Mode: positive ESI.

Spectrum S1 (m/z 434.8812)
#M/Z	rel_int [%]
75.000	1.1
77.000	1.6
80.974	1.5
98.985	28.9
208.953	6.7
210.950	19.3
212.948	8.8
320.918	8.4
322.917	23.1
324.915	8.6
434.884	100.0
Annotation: Reads as inorganic or metal-containing ion. RT = 0.7 min

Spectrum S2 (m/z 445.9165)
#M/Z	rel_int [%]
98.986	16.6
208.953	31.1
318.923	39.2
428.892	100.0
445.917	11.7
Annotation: Precursor loses NH3 to 428.892. [M+NH4]+ of C9H15Cl6O4P, probably Tris(1,3-dichloro-2-propyl) phosphate, O=P(OC(CCl)CCl)(OC(CCl)CCl)OC(CCl)CCl. Class: Organic phosphoric acids and derivatives. RT = 0.7 min.
Structure candidates for C9H15Cl6O4P [M+NH4]+, most likely first: Tris(1,3-dichloro-2-propyl) phosphate, O=P(OC(CCl)CCl)(OC(CCl)CCl)OC(CCl)CCl, p=0.74 | tris(2,3-dichloropropyl) phosphate, O=P(OCC(Cl)CCl)(OCC(Cl)CCl)OCC(Cl)CCl, p=0.07 | other, p=0.19

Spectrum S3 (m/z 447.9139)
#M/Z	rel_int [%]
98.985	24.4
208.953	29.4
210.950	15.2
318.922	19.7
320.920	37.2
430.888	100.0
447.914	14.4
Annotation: Reads as inorganic or metal-containing ion. RT = 0.7 min

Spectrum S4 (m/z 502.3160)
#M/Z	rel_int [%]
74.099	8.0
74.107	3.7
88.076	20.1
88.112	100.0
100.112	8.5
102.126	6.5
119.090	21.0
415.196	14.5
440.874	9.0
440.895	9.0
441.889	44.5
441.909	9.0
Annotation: Low-mass fragments fit 102.126 C6H16N+, 100.112 C6H14N+, 88.112 C5H14N+, 88.076 C4H10NO+. RT = 0.7 min

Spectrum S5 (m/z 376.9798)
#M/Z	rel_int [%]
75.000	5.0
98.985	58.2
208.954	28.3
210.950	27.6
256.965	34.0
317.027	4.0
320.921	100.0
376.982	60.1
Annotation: Reads as inorganic or metal-containing ion. RT = 0.8 min

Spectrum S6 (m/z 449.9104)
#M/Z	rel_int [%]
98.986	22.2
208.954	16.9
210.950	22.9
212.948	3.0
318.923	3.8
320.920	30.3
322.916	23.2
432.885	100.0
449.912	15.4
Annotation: Reads as inorganic or metal-containing ion. RT = 0.8 min

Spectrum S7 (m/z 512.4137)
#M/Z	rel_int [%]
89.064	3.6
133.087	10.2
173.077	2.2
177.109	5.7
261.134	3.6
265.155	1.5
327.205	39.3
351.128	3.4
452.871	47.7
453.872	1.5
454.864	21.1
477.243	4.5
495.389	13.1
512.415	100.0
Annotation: Precursor loses NH3 to 495.389. Composition C26H58NO8+; not identified further. This scan alone may not settle the call. RT = 0.8 min

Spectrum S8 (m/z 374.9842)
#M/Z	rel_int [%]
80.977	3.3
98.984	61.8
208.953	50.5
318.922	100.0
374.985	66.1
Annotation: Reads as inorganic or metal-containing ion. RT = 0.9 min

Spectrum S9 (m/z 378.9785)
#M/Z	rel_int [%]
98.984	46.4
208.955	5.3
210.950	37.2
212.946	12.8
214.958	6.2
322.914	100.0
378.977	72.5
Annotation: Reads as inorganic or metal-containing ion. RT = 0.9 min

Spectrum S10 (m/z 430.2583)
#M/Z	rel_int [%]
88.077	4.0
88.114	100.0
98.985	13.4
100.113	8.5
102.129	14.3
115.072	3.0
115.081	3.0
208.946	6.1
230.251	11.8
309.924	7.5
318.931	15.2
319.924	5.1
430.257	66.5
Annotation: Low-mass fragments fit 102.129 C6H16N+, 100.113 C6H14N+. RT = 0.9 min

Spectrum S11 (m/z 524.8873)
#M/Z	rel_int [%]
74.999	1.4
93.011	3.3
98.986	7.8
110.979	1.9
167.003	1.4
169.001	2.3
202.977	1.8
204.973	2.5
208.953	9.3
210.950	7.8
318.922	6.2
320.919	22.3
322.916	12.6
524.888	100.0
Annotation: Reads as inorganic or metal-containing ion. RT = 0.9 min

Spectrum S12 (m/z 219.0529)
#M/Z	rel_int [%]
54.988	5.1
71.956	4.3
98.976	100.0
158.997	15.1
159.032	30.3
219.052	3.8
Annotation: Reads as metal adduct ion. RT = 0.9 min

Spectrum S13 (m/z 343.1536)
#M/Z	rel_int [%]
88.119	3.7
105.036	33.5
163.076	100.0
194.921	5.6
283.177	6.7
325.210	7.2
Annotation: [M+H]+ of C20H22O5, probably Di(propylene glycol) dibenzoate, CC(COCC(C)OC(=O)c1ccccc1)OC(=O)c1ccccc1. RT = 0.9 min.
Structure candidates for C20H22O5 [M+H]+, most likely first: Di(propylene glycol) dibenzoate, CC(COCC(C)OC(=O)c1ccccc1)OC(=O)c1ccccc1, p=0.72 | other, p=0.28

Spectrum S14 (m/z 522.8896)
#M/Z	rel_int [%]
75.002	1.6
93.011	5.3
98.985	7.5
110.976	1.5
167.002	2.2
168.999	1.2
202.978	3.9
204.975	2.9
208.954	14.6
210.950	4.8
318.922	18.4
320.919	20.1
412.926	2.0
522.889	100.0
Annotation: Reads as inorganic or metal-containing ion. RT = 0.9 min

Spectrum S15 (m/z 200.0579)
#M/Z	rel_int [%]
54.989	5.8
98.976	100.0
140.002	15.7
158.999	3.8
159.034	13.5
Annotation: Reads as calcium adduct ion (CaC7H14NO3+). RT = 1.0 min

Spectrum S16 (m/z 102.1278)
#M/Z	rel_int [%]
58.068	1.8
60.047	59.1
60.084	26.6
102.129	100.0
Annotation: Best ion formula, uncertain: C6H16N+. RT = 1.0 min

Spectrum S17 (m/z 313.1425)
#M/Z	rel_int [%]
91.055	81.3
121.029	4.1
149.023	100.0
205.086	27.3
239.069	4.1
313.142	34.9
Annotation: [M+H]+ of C19H20O4; probably Benzyl butyl phthalate, CCCCOC(=O)c1ccccc1C(=O)OCc1ccccc1 or a near isomer. Class: Benzene and substituted derivatives. RT = 1.0 min.
Structure candidates for C19H20O4 [M+H]+, most likely first: Benzyl butyl phthalate, CCCCOC(=O)c1ccccc1C(=O)OCc1ccccc1, p=0.45 | other, p=0.55

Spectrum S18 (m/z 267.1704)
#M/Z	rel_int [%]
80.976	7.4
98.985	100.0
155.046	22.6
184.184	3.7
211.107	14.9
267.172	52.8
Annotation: Precursor loses C4H8 to 211.107. [M+H]+ of C12H27O4P, probably Tributyl phosphate, CCCCOP(=O)(OCCCC)OCCCC. Class: Organic phosphoric acids and derivatives. RT = 1.1 min.
Structure candidates for C12H27O4P [M+H]+, most likely first: Tributyl phosphate, CCCCOP(=O)(OCCCC)OCCCC, p=0.78 | Triisobutyl phosphate, CC(C)COP(=O)(OCC(C)C)OCC(C)C, p=0.06 | other, p=0.16

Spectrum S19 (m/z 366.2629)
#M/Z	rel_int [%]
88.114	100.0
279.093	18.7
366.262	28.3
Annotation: Best ion formula, uncertain: C21H36NO4+. RT = 1.1 min.
Structure candidates for C21H35NO4 [M+H]+, most likely first: CCCCCCCCCCCCNC(Cc1ccc(O)c(O)c1)C(=O)O, p=0.07 | other, p=0.93

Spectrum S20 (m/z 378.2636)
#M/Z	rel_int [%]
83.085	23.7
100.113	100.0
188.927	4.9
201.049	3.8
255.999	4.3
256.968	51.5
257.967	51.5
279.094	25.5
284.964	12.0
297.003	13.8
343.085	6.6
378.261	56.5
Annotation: Likely formula C22H35NO4 ([M+H]+, ion C22H36NO4+). RT = 1.1 min

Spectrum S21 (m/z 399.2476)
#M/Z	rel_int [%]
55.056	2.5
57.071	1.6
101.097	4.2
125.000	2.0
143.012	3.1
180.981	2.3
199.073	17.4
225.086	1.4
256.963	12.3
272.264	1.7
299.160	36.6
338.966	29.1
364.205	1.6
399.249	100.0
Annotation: [M+H]+ of C18H39O7P; probably Tri(butoxyethyl)phosphate, CCCCOCCOP(=O)(OCCOCCCC)OCCOCCCC or a near isomer. RT = 1.2 min.
Structure candidates for C18H39O7P [M+H]+, most likely first: Tri(butoxyethyl)phosphate, CCCCOCCOP(=O)(OCCOCCCC)OCCOCCCC, p=0.45 | other, p=0.55

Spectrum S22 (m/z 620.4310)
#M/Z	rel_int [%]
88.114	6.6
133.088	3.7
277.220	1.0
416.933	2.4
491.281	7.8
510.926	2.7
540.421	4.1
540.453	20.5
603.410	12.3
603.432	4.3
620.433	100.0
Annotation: Precursor loses NH3 to 603.410. Composition C32H62NO10+; not identified further. Class: Benzene and substituted derivatives. This scan alone may not settle the call. RT = 1.2 min

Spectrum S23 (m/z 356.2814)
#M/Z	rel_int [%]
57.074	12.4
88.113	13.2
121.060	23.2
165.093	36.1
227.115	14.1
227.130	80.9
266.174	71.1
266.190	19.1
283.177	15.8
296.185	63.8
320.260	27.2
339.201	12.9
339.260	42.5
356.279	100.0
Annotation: Precursor loses 2 H2O to 320.260. Best ion formula, uncertain: C20H38NO4+. This scan alone may not settle the call. RT = 1.2 min

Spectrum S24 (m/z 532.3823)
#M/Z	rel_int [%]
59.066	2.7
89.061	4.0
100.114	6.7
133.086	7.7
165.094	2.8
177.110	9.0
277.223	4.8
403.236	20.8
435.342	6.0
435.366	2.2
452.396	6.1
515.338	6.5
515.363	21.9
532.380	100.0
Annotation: Composition C28H54NO8+; not identified further. Class: Benzene and substituted derivatives. This scan alone may not settle the call. RT = 1.2 min

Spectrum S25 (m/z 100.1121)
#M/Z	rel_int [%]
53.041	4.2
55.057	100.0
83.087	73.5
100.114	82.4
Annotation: Precursor loses NH3 to 83.087. Composition C6H14N+; not identified further. RT = 1.2 min

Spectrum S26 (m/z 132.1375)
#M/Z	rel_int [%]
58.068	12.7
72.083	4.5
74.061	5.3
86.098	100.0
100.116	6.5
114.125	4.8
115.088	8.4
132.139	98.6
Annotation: Composition C7H18NO+; not identified further. This scan alone may not settle the call. Much of the strong signal is not assigned to this ion. RT = 1.3 min

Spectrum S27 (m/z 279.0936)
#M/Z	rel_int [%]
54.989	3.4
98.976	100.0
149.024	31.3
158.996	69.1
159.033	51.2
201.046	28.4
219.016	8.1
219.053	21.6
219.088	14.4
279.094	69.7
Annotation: Precursor loses C6H6 to 201.046. Composition C18H16OP+; not identified further. Much of the strong signal is not assigned to this ion. RT = 1.3 min

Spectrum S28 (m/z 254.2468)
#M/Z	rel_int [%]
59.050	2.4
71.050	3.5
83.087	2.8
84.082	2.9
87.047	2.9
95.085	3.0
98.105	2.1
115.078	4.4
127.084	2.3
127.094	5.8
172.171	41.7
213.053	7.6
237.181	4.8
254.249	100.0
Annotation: Likely formula C16H31NO ([M+H]+, ion C16H32NO+). This scan alone may not settle the call. RT = 1.4 min.
Structure candidates for C16H31NO [M+H]+, most likely first: N-cyclohexyldecanamide, CCCCCCCCCC(=O)NC1CCCCC1, p=0.13 | N-(3-methylcyclopentyl)decanamide, CCCCCCCCCC(=O)NC1CCC(C)C1, p=0.06 | other, p=0.81

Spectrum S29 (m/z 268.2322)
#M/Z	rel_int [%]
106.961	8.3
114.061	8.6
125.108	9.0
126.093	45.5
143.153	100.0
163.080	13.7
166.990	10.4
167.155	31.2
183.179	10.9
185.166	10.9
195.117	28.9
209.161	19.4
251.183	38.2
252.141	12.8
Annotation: Precursor loses C3H9N to 209.161. Low-mass fragments fit 143.153 C8H19N2+. RT = 1.4 min

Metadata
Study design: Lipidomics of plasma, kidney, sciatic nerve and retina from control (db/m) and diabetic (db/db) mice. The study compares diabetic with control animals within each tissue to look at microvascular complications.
Sample metadata: run type: standard; material: lipid standards
Dataset: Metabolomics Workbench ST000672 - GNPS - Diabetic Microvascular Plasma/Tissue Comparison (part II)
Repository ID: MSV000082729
